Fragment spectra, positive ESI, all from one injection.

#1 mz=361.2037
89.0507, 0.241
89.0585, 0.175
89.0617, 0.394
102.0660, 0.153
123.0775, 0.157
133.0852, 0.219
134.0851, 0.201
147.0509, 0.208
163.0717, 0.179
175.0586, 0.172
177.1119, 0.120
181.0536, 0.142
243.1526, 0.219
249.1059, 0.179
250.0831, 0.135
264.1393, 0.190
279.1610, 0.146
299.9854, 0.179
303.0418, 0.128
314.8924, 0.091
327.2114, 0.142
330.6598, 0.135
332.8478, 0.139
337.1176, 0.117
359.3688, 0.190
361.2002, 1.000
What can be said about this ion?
Precursor loses H2S to 327.2114. Small ions: 89.0585 C4H9O2+. Elutes at 231 s.

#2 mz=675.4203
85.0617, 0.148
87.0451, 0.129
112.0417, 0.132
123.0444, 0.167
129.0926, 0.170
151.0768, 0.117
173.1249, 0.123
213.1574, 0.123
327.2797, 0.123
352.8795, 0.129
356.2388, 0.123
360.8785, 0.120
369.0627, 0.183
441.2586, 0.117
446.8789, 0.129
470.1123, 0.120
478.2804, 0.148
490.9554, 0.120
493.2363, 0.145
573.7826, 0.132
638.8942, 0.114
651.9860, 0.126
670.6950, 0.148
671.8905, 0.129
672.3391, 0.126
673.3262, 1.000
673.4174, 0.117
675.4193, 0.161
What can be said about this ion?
Small ions: 123.0444 C7H7O2+, 87.0451 C4H7O2+. Elutes at 226 s.

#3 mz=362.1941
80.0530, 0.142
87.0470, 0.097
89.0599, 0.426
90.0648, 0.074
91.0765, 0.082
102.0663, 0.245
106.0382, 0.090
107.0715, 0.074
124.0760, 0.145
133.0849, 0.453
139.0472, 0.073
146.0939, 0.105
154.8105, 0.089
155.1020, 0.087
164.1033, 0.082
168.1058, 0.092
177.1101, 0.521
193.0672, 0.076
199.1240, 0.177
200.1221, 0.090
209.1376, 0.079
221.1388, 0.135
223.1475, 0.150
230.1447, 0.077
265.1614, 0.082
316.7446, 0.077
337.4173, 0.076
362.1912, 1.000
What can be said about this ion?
Small ions: 124.0760 C7H10NO+, 89.0599 C4H9O2+. Elutes at 194 s.

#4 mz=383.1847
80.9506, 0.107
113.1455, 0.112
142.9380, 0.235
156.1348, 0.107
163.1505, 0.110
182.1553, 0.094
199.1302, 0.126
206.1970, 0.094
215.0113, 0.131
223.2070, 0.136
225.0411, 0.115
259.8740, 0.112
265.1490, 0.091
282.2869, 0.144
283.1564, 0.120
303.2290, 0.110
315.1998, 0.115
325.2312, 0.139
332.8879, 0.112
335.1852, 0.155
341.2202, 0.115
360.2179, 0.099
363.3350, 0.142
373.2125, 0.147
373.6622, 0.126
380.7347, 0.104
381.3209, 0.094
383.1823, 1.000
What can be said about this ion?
Tentative composition C21H28NaO5+. This scan alone may not settle the call. Much of the strong signal is not assigned to this ion. Elutes at 397 s.

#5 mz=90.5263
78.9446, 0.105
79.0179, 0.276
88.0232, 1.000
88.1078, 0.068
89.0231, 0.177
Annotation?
No annotation. Elutes at 164 s.

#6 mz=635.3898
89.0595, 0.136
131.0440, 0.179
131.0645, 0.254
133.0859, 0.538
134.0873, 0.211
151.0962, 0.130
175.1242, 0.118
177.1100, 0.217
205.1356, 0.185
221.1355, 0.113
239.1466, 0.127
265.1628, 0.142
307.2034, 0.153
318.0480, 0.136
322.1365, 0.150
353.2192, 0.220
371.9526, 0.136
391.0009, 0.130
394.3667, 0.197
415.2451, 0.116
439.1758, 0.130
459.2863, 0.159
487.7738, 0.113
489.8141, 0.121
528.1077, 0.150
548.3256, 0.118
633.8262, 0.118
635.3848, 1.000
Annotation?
Tentative composition C28H59O15+. This scan alone may not settle the call. Much of the strong signal is not assigned to this ion. Elutes at 187 s.

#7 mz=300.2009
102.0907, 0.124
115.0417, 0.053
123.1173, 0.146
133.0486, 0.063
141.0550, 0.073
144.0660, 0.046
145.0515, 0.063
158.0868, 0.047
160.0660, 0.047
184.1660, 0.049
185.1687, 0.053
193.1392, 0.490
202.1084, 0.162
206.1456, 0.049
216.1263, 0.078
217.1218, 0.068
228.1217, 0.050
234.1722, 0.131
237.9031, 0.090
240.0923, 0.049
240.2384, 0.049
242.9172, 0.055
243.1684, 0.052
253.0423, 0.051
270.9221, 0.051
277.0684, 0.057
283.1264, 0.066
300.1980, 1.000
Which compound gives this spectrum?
Small ions: 123.1173 C9H15+. Elutes at 158 s.

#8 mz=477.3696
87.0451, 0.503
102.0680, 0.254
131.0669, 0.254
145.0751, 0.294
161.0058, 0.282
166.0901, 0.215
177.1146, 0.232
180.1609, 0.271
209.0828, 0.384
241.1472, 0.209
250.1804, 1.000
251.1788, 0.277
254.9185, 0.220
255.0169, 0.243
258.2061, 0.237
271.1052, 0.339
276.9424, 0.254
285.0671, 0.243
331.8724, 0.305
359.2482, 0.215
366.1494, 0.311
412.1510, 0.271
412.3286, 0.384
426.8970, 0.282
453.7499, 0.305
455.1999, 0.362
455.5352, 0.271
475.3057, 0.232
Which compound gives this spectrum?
Composition C26H50N2NaO4+; not identified further. This ion alone may not settle the call. Much of the strong signal is not assigned to this ion. Elutes at 269 s.

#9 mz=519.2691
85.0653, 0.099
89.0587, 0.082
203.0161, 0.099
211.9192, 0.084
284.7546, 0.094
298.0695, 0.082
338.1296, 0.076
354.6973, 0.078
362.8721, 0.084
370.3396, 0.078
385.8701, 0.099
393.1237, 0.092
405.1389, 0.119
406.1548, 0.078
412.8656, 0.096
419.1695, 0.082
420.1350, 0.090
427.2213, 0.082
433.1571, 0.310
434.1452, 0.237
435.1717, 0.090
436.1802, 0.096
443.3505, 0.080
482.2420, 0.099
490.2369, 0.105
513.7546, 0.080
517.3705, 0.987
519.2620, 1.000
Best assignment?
Tentative composition C34H35N2O3+. Elutes at 409 s.

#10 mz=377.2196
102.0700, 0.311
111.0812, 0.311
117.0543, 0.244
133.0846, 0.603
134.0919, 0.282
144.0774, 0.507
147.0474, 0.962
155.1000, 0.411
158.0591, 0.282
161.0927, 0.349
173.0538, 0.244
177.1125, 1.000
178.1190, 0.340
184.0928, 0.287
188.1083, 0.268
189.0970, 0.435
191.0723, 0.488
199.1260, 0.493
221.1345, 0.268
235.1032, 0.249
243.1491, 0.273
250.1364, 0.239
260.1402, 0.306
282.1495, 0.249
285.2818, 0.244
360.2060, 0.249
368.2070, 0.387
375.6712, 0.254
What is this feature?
Small ions: 117.0543 C5H9O3+, 111.0812 C7H11O+. Elutes at 205 s.

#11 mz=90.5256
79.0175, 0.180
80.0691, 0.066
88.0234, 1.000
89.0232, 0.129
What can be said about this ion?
No confident match or formula. Elutes at 338 s.

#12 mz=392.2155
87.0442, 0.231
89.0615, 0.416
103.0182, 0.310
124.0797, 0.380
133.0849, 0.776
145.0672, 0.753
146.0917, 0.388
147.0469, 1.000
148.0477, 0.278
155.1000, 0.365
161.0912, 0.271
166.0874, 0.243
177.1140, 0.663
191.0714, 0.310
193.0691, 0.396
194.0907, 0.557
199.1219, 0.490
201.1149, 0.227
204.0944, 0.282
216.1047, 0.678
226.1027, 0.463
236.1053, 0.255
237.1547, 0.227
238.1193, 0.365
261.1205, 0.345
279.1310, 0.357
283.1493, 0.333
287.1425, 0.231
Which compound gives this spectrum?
Small ions: 161.0912 C6H13N2O3+, 146.0917 C5H12N3O2+, 87.0442 C4H7O2+. Elutes at 207 s.

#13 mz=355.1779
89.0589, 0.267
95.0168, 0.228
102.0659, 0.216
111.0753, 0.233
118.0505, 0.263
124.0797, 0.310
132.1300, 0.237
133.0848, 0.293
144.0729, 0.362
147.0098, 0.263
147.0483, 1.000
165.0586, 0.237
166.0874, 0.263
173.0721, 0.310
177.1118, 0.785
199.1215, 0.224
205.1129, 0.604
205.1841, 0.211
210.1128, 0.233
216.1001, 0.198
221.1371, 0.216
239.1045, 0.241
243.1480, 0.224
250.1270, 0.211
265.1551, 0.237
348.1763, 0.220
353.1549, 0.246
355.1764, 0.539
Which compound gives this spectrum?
Small ions: 118.0505 C4H8NO3+, 89.0589 C4H9O2+. Elutes at 201 s.

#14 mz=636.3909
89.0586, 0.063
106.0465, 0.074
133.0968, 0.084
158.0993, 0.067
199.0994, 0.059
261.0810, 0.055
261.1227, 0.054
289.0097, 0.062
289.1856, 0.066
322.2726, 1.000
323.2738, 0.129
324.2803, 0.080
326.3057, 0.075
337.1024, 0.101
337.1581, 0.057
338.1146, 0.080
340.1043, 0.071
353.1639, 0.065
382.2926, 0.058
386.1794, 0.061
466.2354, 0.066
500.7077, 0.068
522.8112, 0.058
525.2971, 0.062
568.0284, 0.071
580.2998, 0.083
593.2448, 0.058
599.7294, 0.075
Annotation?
Small ions: 133.0968 C5H13N2O2+, 89.0586 C4H9O2+. Elutes at 337 s.

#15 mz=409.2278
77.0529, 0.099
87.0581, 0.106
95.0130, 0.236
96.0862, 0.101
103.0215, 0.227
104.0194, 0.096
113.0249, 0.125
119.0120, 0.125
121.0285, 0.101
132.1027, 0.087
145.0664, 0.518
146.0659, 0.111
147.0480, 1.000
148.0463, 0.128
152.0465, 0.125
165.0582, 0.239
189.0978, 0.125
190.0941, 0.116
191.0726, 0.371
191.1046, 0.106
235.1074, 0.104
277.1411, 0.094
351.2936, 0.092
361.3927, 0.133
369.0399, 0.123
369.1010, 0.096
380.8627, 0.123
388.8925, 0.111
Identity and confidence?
Small ions: 132.1027 C6H14NO2+, 95.0130 C5H3O2+. Elutes at 175 s.

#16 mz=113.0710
76.1199, 0.420
86.0598, 1.000 (C4H8NO+ (HCN lost))
113.0713, 0.320 (C5H9N2O+ precursor)
Best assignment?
Ion C5H9N2O+, likely [M+H]+ of C5H8N2O; structure open. This scan alone may not settle the call. Elutes at 364 s.

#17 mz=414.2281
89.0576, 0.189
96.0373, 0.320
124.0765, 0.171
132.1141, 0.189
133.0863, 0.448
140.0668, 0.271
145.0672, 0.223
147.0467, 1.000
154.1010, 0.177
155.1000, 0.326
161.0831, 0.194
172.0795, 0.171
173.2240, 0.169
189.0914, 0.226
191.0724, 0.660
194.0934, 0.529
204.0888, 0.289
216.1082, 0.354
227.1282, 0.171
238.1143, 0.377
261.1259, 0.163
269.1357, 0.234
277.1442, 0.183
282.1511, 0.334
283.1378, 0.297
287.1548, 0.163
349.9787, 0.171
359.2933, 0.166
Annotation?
Small ions: 133.0863 C6H13O3+, 132.1141 C5H14N3O+, 124.0765 C7H10NO+. Elutes at 210 s.

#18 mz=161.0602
98.8548, 0.399
133.0649, 0.867 (C9H9O+ (CO lost))
161.0606, 1.000 (C10H9O2+ precursor)
Which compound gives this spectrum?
Tentatively 4-Methoxycinnamic acid, COc1ccc(C=CC(=O)O)cc1 or a related isomer (C10H10O3, [M+H-H2O]+). This scan alone may not settle the call. Elutes at 443 s.

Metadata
Organism: Homo sapiens
Mass spectrometer: maXis
Study design: Skin molecules were sampled by swabbing the hands of volunteers and their mobile phones to test whether traces of a person can be detected on objects. Runs cover several hand samples per volunteer plus one phone sample.
This injection: material: hand skin swab; extract: ethanol-water (1:1); clinical group: healthy; method: C18 reverse phase, ESI positive, maXis
Title: Trace detection of skin molecules on objects Volunteers 1-11 MS/MS Data
Accession: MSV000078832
